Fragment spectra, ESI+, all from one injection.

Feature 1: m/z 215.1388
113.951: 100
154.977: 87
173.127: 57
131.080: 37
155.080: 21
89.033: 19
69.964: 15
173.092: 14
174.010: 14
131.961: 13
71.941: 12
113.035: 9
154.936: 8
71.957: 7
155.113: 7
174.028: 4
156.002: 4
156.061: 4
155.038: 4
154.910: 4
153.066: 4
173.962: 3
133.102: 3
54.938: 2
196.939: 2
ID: Neutral losses: C2H2O to 173.127, C3H6 to 173.092. Ion formula probably C10H19N2O3+. Another ion of the same compound would help confirm this. Much of the strong signal is not assigned to this ion. Retention time: 288 s.

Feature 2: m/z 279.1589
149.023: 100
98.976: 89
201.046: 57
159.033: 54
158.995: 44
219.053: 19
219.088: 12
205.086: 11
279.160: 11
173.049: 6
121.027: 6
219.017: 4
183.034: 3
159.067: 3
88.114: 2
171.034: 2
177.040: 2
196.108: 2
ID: Reads as calcium adduct ion (CaC10H27N2O4+). Retention time: 293 s.

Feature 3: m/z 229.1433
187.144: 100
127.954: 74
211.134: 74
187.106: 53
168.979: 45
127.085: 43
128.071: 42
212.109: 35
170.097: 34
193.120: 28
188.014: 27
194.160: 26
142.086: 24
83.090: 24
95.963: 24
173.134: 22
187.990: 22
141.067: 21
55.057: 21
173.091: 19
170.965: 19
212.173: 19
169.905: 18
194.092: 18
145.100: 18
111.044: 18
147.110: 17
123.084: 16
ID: Neutral losses: 2 H2O to 193.120. Low-mass fragments fit 170.097 C12H12N+. No confident formula. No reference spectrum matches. Retention time: 288 s.

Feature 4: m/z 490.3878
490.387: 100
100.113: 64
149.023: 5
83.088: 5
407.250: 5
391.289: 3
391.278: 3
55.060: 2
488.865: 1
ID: C30H52NO4+; most likely C30H51NO4 as [M+H]+. No structure assigned. Retention time: 295 s.

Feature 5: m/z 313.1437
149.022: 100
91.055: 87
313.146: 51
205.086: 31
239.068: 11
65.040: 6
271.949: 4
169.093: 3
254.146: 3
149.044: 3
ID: Low-mass fragments fit 91.055 C7H7+, 65.040 C5H5+. Often a marker: 91.055 (benzyl or tropylium); isomers are possible. No confident formula. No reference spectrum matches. Retention time: 281 s.

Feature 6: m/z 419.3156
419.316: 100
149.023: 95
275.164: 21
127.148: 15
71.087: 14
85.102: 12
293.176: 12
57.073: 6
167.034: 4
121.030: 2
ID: [M+H]+ of C26H42O4; probably Diisononyl phthalate, CC(C)CCCCCCOC(=O)c1ccccc1C(=O)OCCCCCCC(C)C or a near isomer. Likely class: Benzene and substituted derivatives. Retention time: 295 s.
Ranked candidates for C26H42O4 [M+H]+: 44% Diisononyl phthalate, CC(C)CCCCCCOC(=O)c1ccccc1C(=O)OCCCCCCC(C)C | 8% Bis(3,5,5-trimethylhexyl) phthalate, CC(CCOC(=O)c1ccccc1C(=O)OCCC(C)CC(C)(C)C)CC(C)(C)C | 48% something else

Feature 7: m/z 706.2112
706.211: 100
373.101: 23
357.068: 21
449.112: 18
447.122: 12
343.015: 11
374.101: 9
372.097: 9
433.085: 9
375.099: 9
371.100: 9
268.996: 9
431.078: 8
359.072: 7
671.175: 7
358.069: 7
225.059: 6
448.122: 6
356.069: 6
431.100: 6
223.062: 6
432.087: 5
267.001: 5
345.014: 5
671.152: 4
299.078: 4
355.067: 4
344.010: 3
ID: Neutral losses: H2O + NH3 to 671.175. Ranked ion formulas (unconfirmed): C29H41NO17P+ 0.11. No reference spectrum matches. Retention time: 289 s.

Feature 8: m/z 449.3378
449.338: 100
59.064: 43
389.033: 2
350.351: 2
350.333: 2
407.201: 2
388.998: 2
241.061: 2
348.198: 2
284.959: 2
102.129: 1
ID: The ion is C29H46NaO2+. Another ion of the same compound would help confirm this. Retention time: 293 s.

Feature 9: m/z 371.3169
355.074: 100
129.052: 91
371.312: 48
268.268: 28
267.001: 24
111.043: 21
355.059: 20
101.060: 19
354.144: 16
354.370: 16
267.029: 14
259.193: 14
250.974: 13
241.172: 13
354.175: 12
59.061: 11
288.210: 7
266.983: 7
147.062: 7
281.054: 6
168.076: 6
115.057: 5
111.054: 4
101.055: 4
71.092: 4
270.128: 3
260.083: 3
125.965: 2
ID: Ion formula probably C22H43O4+. A better scan would help confirm this. Much of the strong signal is not assigned to this ion. Retention time: 289 s.

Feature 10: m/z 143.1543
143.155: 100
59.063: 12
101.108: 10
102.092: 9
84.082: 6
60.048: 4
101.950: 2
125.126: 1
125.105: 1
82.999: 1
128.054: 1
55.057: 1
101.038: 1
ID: Neutral losses: C3H6 to 101.108, C3H9N to 84.082. C8H19N2+; most likely C8H18N2 as [M+H]+. No structure assigned. Retention time: 291 s.

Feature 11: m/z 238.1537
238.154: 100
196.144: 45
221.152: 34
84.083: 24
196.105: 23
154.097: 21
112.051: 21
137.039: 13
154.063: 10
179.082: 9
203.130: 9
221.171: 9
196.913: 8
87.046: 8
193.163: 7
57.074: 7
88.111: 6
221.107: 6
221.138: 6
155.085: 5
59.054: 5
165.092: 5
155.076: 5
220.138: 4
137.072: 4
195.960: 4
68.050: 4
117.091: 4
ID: Neutral losses: C2H2O to 196.144, C3H6 to 196.105. Low-mass fragments fit 88.111 C5H14N+, 68.050 C4H6N+. No confident formula. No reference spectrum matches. Retention time: 292 s.

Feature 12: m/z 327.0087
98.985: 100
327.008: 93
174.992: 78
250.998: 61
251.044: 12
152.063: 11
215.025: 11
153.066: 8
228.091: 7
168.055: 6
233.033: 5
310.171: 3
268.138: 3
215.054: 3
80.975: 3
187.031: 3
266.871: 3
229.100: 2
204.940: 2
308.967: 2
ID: C9H19Cl3O4P+; most likely C9H18Cl3O4P as [M+H]+. No structure assigned. Likely class: Organic phosphoric acids and derivatives. Retention time: 292 s.
Ranked candidates for C9H18Cl3O4P [M+H]+: 15% Tris(1-chloro-2-propyl)phosphate, CC(CCl)OP(=O)(OC(C)CCl)OC(C)CCl | 3% Tris(3-chloropropyl) phosphate, O=P(OCCCCl)(OCCCCl)OCCCCl | 82% something else

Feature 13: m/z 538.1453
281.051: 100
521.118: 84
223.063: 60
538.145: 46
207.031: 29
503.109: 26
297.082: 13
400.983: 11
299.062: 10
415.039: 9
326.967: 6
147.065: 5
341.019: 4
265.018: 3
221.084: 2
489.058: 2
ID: Neutral losses: NH3 to 521.118, H2O + NH3 to 503.109. No confident formula. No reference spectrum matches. Retention time: 280 s.

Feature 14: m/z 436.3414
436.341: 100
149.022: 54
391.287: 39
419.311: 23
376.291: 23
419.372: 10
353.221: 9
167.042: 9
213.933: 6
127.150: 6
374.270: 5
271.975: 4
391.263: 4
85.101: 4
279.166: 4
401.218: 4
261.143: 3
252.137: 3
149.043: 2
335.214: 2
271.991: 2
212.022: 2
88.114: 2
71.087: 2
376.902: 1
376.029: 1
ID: Neutral losses: NH3 to 419.311. [M+NH4]+ of C26H42O4; a weak lead is Diisononyl phthalate, CC(C)CCCCCCOC(=O)c1ccccc1C(=O)OCCCCCCC(C)C or something close to it. Another ion of the same compound would help confirm this. Retention time: 281 s.

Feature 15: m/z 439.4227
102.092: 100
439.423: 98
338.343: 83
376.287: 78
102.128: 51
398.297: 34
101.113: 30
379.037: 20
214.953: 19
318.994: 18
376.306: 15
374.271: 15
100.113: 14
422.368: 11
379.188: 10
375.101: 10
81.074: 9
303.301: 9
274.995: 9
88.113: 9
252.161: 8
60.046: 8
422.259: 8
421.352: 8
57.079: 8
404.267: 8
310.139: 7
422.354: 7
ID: Low-mass fragments fit 102.128 C6H16N+, 100.113 C6H14N+, 88.113 C5H14N+. No confident formula. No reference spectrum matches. Retention time: 275 s.

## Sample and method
Organism listed for the study: Homo sapiens
Title: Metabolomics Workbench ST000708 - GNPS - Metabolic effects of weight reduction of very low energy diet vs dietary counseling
